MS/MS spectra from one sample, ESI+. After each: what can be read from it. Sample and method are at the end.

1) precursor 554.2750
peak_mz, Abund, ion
126.0217, 9, C2H8NO3S+
148.0015, 100, C5H3NNaO3+
150.0024, 9, C3H4NO6+
229.1577, 10, 
335.2378, 12, 
375.2091, 11, 
393.1998, 9, 
393.2315, 9, C19H37O6S+ loss of C7H8NNaO2
411.2447, 18, C22H37NO4S+•
429.2503, 33, 
482.2309, 25, 
500.2338, 17, 
501.2520, 14, 
518.2600, 21, 
Result: Ion C26H45NNaO8S+, likely [M+Na]+ of C26H45NO8S; structure open. Class: Steroids and steroid derivatives. Eluted at 3.5 min.
Structure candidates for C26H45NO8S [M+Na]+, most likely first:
- CC(CCC(=O)NCCS(=O)(=O)O)C1CCC2C3C(O)CC4C(O)C(O)CCC4(C)C3CC(O)C12C: 0.10
- CC(CCC(=O)NCCS(=O)(=O)O)C1CCC2(O)C3C(O)CC4CC(O)CC(O)C4(C)C3CCC12C: 0.05
- CC(CCC(=O)NCCS(=O)(=O)O)C1CCC2C3C(O)C(O)C4CC(O)CCC4(C)C3CC(O)C12C (in silico): 0.05
- not listed: 0.80

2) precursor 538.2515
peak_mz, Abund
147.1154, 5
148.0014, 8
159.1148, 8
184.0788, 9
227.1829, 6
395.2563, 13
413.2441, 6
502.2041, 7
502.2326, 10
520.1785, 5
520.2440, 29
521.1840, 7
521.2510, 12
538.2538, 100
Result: Losses from the precursor: H2O to 520.2440, 2 H2O to 502.2326. No confident formula. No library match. Eluted at 4.9 min.

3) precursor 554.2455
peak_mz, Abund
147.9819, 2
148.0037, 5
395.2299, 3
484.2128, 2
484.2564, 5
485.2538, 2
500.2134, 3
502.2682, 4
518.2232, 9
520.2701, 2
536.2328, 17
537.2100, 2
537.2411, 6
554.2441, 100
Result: Losses from the precursor: 2 H2O to 518.2232, 3 H2O to 500.2134. Candidate ion formulas, none certain: C27H35F3N3O6+ (score 0.11, explains 83%). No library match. Eluted at 4.4 min.

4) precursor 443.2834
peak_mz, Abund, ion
142.1231, 9, C8H16NO+
170.1018, 8, 
175.0900, 7, 
183.1495, 7, C10H19N2O+
187.1015, 11, 
187.1443, 58, C9H19N2O2+
188.1539, 12, 
197.1248, 9, C5H17N4O4+
215.1369, 11, 
226.1170, 8, C10H16N3O3+
229.1045, 8, 
229.1533, 100, C11H21N2O3+
230.1582, 27, 
394.1478, 7, 
Result: Ion C21H39N4O6+, likely [M+H]+ of C21H38N4O6; structure open. A better scan would help confirm this. Eluted at 3.1 min.

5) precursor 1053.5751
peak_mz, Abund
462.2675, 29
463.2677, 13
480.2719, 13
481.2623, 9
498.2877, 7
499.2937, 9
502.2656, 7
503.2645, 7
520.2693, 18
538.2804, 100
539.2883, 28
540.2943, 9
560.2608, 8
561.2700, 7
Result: Composition C52H90N2NaO14S2+; not identified further. Some main peaks are unassigned, so the spectrum may be mixed. Eluted at 4.3 min.

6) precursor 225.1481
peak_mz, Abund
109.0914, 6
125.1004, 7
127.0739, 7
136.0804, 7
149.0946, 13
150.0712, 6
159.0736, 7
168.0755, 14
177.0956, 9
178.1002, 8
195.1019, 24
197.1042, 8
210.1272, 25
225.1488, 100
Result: Composition C13H21O3+; not identified further. A better scan would help confirm this. Eluted at 4.8 min.

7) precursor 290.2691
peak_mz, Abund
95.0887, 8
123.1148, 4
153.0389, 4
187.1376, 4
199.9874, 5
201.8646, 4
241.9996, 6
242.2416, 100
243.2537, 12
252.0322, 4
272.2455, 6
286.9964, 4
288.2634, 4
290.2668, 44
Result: Composition C16H36NO3+; not identified further. A better scan would help confirm this. Some main peaks are unassigned, so the spectrum may be mixed. Eluted at 4.8 min.

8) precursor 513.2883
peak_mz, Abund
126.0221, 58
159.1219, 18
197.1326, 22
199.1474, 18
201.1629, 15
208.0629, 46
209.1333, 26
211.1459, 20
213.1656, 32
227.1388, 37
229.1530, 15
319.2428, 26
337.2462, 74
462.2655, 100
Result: Ion formula probably C27H45O7S+. A better scan would help confirm this. Some main peaks are unassigned, so the spectrum may be mixed. Eluted at 4.5 min.

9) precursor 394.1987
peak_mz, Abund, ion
120.0806, 15, C8H10N+
133.0581, 6, 
141.0976, 16, 
156.1027, 39, C8H14NO2+
158.0614, 7, 
166.0587, 8, 
166.0891, 11, 
184.0867, 6, C11H10N3+
197.0737, 8, 
201.1221, 100, C9H17N2O3+ loss of C10H11NO3
202.1295, 13, 
214.1259, 6, 
229.1140, 7, 
235.1170, 8, C10H19O6+ loss of C9H9N3
Result: Ion C19H28N3O6+, likely [M+H]+ of C19H27N3O6; structure open. A better scan would help confirm this. Eluted at 3.2 min.
Structure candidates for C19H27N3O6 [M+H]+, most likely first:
- Asp-Phe-Ile, CCC(C)C(NC(=O)C(Cc1ccccc1)NC(=O)C(N)CC(=O)O)C(=O)O: 0.06
- Asp-Phe-Leu, CC(C)CC(NC(=O)C(Cc1ccccc1)NC(=O)C(N)CC(=O)O)C(=O)O: 0.04
- not listed: 0.90

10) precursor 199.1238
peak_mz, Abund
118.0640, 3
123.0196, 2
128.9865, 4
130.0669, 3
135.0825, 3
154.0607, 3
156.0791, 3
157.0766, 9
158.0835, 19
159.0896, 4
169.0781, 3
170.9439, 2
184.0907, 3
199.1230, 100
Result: Ion formula probably C13H15N2+. A better scan would help confirm this. Eluted at 2.9 min.

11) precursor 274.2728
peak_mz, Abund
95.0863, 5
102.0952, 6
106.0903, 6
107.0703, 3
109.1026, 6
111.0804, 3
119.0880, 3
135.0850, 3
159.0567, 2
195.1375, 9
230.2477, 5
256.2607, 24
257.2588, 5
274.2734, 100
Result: Ion C16H36NO2+, likely [M+H]+ of C16H35NO2; structure open. Eluted at 4.8 min.

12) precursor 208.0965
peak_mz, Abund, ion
98.0510, 6, 
103.0551, 13, C8H7+ loss of C3H7NO3
120.0285, 4, 
120.0801, 100, C8H10N+ phenylalanine immonium
121.0855, 10, 
122.0797, 5, 
127.0455, 4, 
131.0001, 5, 
132.0791, 5, 
154.0778, 5, 
167.0202, 5, 
174.9651, 5, 
182.0625, 4, 
191.1505, 7, 
Result: [M+H]+ of C11H13NO3, probably N-acetylphenylalanine, CC(=O)NC(Cc1ccccc1)C(=O)O. A better scan would help confirm this. Eluted at 2.9 min.
Structure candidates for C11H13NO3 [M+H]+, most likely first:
- N-acetylphenylalanine, CC(=O)NC(Cc1ccccc1)C(=O)O: 0.77
- not listed: 0.23

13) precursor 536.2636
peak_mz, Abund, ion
148.0032, 100, 
149.0083, 6, 
171.1119, 8, 
393.2413, 14, 
410.2644, 7, C24H37NNaO3+ loss of C2H6O4S
411.2462, 42, C22H37NO4S+•
412.2406, 11, 
484.2509, 6, 
500.2419, 11, 
501.2433, 6, 
518.2451, 15, 
520.2838, 6, 
533.2676, 6, 
534.2668, 7, 
Result: Ion C26H43NNaO7S+, likely [M+Na]+ of C26H43NO7S; structure open. Class: Steroids and steroid derivatives. Eluted at 4.0 min.

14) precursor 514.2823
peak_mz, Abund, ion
126.0219, 31, C2H8NO3S+
199.1427, 22, 
208.0660, 25, 
209.1342, 18, C13H21S+
227.1430, 51, C16H19O+
235.1470, 18, C18H19+
253.1556, 26, 
307.2413, 20, C23H31+
317.2218, 36, 
335.2344, 100, C24H31O+ loss of C2H13NO6S
336.2402, 27, 
353.2432, 56, 
460.2492, 28, C26H38NO4S+ loss of 3 H2O
478.2607, 24, C26H40NO5S+ loss of 2 H2O
Result: [M+H]+ of C26H43NO7S; best candidate, uncertain: 7-oxo-taurodeoxycholate, CC(CCC(=O)NCCS(=O)(=O)O)C1CCC2C3C(=O)CC4CC(O)CCC4(C)C3CC(O)C12C. Class: Steroids and steroid derivatives. Eluted at 4.0 min.
Structure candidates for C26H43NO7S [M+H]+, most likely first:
- 7-oxo-taurodeoxycholate, CC(CCC(=O)NCCS(=O)(=O)O)C1CCC2C3C(=O)CC4CC(O)CCC4(C)C3CC(O)C12C: 0.69
- not listed: 0.31

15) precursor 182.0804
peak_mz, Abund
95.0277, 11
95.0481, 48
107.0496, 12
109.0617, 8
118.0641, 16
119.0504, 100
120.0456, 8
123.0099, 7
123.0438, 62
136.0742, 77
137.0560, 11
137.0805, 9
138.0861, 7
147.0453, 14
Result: Composition C9H12NO3+; not identified further. A better scan would help confirm this. Eluted at 0.4 min.

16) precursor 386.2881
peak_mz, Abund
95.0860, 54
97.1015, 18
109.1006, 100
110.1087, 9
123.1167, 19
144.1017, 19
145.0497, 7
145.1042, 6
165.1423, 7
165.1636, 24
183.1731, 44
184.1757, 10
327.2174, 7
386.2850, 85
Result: Candidate ion formulas, none certain: C21H40NO5+ (score 0.74, explains 74%). Assuming C21H40NO5+: peaks explained: 327.2174 C18H31O5+, 183.1731 C12H23O+, 165.1636 C12H21+, 145.0497 C6H9O4+, 144.1017 C7H14NO2+, 123.1167 C9H15+, 109.1006 C8H13+, 97.1015 C7H13+, 95.0860 C7H11+. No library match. Eluted at 4.9 min.

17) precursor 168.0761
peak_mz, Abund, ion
95.0192, 7, 
95.0614, 100, C5H7N2+ loss of C2H3NO2
96.0664, 19, 
102.0570, 5, 
103.0426, 6, 
104.0585, 6, 
109.0754, 14, C6H9N2+ loss of CHNO2
110.0659, 9, 
120.0564, 8, C6H6N3+ loss of CH4O2
120.0794, 33, 
123.0749, 5, 
124.0881, 8, 
149.0245, 8, 
153.1349, 9, 
Result: [M+H]+ of C7H9N3O2, probably Spinacine, O=C(O)C1Cc2[nH]cnc2CN1. Class: Carboxylic acids and derivatives. A better scan would help confirm this. Eluted at 0.2 min.
Structure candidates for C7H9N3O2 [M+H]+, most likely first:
- Spinacine, O=C(O)C1Cc2[nH]cnc2CN1: 0.80
- not listed: 0.20

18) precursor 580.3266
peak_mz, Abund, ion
148.0039, 100, 
149.0037, 9, C6H6NaOS+
355.2695, 17, 
465.2529, 19, C23H40NNaO5S+•
526.2944, 49, 
527.2493, 8, 
527.2911, 12, 
538.2420, 22, 
539.2578, 10, 
542.2148, 9, 
542.2924, 19, 
543.2974, 25, 
544.2638, 11, 
544.3139, 10, 
Result: Ion formula probably C29H51NNaO7S+. Class: Steroids and steroid derivatives. Eluted at 5.0 min.

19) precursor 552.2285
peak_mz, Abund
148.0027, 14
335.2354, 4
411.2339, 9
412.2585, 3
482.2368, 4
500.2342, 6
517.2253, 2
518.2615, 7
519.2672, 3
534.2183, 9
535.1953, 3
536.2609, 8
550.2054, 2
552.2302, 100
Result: Losses from the precursor: H2O to 534.2183. Candidate ion formulas, none certain: C27H35N3NaO8+ (score 0.17, explains 67%). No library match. Eluted at 4.0 min.

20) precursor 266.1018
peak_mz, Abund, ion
103.0542, 7, C8H7+ loss of C5H9NO5
104.0519, 6, 
107.0490, 13, C7H7O+ loss of C6H9NO4
120.0797, 100, C8H10N+ loss of C5H6O5
121.0836, 14, 
129.1050, 6, 
131.0481, 10, C9H7O+ loss of C4H9NO4
131.0905, 6, 
156.0564, 6, 
175.0860, 9, 
184.0749, 9, C12H10NO+ loss of CH6O4
185.0477, 9, 
202.0860, 52, C12H12NO2+ loss of CH2O2 + H2O
207.0288, 7, C10H7O5+ loss of C3H9N
Result: [M+H]+ of C13H15NO5; best candidate, uncertain: N-succinyl-phenylalanine, O=C(O)CCC(=O)NC(Cc1ccccc1)C(=O)O. Class: Carboxylic acids and derivatives. Eluted at 3.0 min.
Structure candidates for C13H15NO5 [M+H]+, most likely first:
- N-succinyl-phenylalanine, O=C(O)CCC(=O)NC(Cc1ccccc1)C(=O)O: 0.65
- not listed: 0.35

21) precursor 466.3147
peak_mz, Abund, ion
158.0821, 46, C7H12NO3+ (piece *C(C)CCC(=O)NCC(=O)O)
159.1175, 27, C12H15+
199.1441, 39, 
209.1345, 76, 
211.1471, 44, C16H19+
213.1639, 53, C16H21+
225.1655, 27, 
227.1444, 71, C16H19O+
227.1772, 28, 
319.2419, 85, C24H31+ loss of C2H13NO6
337.2494, 100, 
338.2549, 41, 
412.2822, 96, C26H38NO3+ loss of 3 H2O
413.2807, 35, 
Result: [M+H]+ of C26H43NO6, probably glycocholic acid, CC(CCC(=O)NCC(=O)O)C1CCC2C3C(O)CC4CC(O)CCC4(C)C3CC(O)C12C. Class: Steroids and steroid derivatives. Eluted at 4.6 min.
Structure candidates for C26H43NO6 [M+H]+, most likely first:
- glycocholic acid, CC(CCC(=O)NCC(=O)O)C1CCC2C3C(O)CC4CC(O)CCC4(C)C3CC(O)C12C: 0.72
- not listed: 0.28

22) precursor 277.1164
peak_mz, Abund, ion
103.0520, 8, 
107.0518, 6, 
108.0418, 7, 
120.0798, 100, C8H10N+ loss of C6H7NO4
121.0841, 12, 
124.0844, 20, 
149.0232, 14, C8H5O3+ loss of C6H12N2O
173.9872, 5, 
178.0767, 5, 
186.0344, 5, 
204.0180, 5, 
204.0453, 18, 
231.1033, 6, 
253.0509, 5, 
Result: Ion formula probably C14H17N2O4+. Class: Carboxylic acids and derivatives. Eluted at 2.9 min.
Structure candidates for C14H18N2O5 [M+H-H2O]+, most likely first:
- Glutamylphenylalanine, NC(CCC(=O)NC(Cc1ccccc1)C(=O)O)C(=O)O: 0.10
- not listed: 0.90

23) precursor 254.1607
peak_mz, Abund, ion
98.0574, 3, 
123.0458, 3, 
125.0673, 7, 
136.0616, 3, 
147.0451, 4, 
167.1179, 19, C9H15N2O+ loss of C2H5N3O
168.1077, 3, 
168.1262, 5, 
194.1278, 3, 
195.0601, 4, 
195.1127, 100, C10H15N2O2+ loss of CH5N3
196.1151, 12, 
197.1270, 5, 
254.1599, 8, C11H20N5O2+ (precursor)
Result: [M+H]+ of C11H19N5O2; a weak lead is Verpacamide A, NC(N)=NCCCC1NC(=O)C2CCCN2C1=O or something close to it. Class: Carboxylic acids and derivatives. Eluted at 0.5 min.
Structure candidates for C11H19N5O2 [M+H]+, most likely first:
- Verpacamide A, NC(N)=NCCCC1NC(=O)C2CCCN2C1=O: 0.65
- not listed: 0.35

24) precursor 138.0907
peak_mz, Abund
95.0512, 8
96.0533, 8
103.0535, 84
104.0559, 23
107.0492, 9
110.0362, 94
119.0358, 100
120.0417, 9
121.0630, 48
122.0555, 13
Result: Composition C8H12NO+; not identified further. Eluted at 0.4 min.

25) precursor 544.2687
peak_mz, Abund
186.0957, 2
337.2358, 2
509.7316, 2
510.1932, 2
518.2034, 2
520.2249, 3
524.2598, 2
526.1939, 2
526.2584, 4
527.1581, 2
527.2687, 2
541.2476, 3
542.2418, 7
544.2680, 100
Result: Losses from the precursor: H2O to 526.2584. No confident formula. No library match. Eluted at 4.7 min.

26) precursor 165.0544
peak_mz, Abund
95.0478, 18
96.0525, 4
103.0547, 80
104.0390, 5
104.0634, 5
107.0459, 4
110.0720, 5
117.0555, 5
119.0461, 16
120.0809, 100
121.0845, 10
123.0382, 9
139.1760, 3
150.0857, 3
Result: By mass alone: 103.0547 C8H7+. No confident formula. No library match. Eluted at 0.4 min.

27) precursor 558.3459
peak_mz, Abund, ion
126.0238, 27, 
145.0998, 25, C11H13+
159.1173, 14, C12H15+
171.1143, 12, 
213.1637, 21, C16H21+
227.1795, 21, C17H23+
241.1917, 15, 
250.1115, 25, C10H20NO4S+
253.1963, 20, 
379.3001, 33, 
380.2979, 11, 
504.3156, 100, C29H46NO4S+ loss of 3 H2O
505.3138, 28, 
506.3096, 11, 
Result: [M+H]+ of C29H51NO7S; a weak lead is CC(CCCC(C)C1CCC2C3C(O)CC4CC(O)CCC4(C)C3CC(O)C12C)C(=O)NCCS(=O)(=O)O or something close to it. Class: Steroids and steroid derivatives. Eluted at 4.9 min.
Structure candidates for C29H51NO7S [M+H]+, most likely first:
- CC(CCCC(C)C1CCC2C3C(O)CC4CC(O)CCC4(C)C3CC(O)C12C)C(=O)NCCS(=O)(=O)O: 0.27
- CC(CCCC(C)C1C(O)CC2C3C(O)CC4CC(O)CCC4(C)C3CCC21C)C(=O)NCCS(=O)(=O)O (in silico): 0.06
- CC(CCCC(C)C1CCC2C3C(O)CC4CC(O)CC(O)C4(C)C3CCC12C)C(=O)NCCS(=O)(=O)O: 0.05
- not listed: 0.62

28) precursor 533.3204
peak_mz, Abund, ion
126.0231, 20, 
148.0065, 11, C4H6NO3S+
208.0626, 14, C7H14NO4S+
209.1330, 19, 
213.1652, 10, C16H21+
227.1417, 29, C16H19O+
227.1860, 10, 
319.2434, 20, 
337.2506, 57, 
338.2586, 26, 
462.2681, 100, C26H40NO4S+ loss of H9NO3
463.2594, 32, 
464.2453, 11, 
480.2719, 11, 
Result: [M+NH4]+ of C26H45NO7S; a weak lead is Taurocholic acid, CC(CCC(=O)NCCS(=O)(=O)O)C1CCC2C3C(O)CC4CC(O)CCC4(C)C3CC(O)C12C or something close to it. Class: Steroids and steroid derivatives. Eluted at 4.4 min.

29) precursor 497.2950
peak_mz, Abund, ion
126.0214, 63, 
147.1171, 22, C11H15+
149.1316, 22, C11H17+
161.1326, 24, C12H17+
175.1483, 27, C13H19+
177.1317, 20, C9H21OS+
201.1647, 97, C15H21+
208.0624, 46, 
215.1783, 53, C16H23+
243.1757, 23, 
243.2089, 17, C18H27+
321.2592, 23, C21H37S+ loss of C6H8O6
339.2686, 57, C24H35O+ loss of C3H10O5S
464.2795, 100, 
Result: Ion C27H45O6S+, likely [M+H-2H2O]+ of C27H48O8S; structure open. Class: Steroids and steroid derivatives. A better scan would help confirm this. Eluted at 4.8 min.

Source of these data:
Source given for the study: animalia
Instrument: maXis
Preparation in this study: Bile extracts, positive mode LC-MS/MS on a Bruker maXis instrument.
Material: bile
Method: positive mode LC-MS/MS, maXis
Project: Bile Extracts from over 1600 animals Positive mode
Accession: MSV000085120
